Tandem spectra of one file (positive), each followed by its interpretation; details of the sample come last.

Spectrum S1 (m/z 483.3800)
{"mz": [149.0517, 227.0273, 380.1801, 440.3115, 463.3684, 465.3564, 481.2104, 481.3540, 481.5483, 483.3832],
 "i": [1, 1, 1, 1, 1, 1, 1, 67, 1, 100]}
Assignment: Ion formula probably C30H52NaO3+. This scan alone may not settle the call. Retention 7.7 min.

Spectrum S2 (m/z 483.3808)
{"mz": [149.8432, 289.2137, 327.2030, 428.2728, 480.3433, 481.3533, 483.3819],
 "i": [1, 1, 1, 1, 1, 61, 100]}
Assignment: Composition C30H52NaO3+; not identified further. This scan alone may not settle the call. Retention 7.7 min.

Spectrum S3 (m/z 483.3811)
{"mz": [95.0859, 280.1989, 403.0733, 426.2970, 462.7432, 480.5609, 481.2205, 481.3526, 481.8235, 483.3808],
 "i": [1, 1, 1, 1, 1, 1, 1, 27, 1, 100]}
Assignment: Ion formula probably C30H52NaO3+. This scan alone may not settle the call. Retention 7.7 min.

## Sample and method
Source: Homo sapiens
MS platform: maXis
Study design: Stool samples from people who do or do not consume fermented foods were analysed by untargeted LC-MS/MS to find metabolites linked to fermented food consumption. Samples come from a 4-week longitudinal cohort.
Sample: material: feces
Dataset: Danone fermentation study
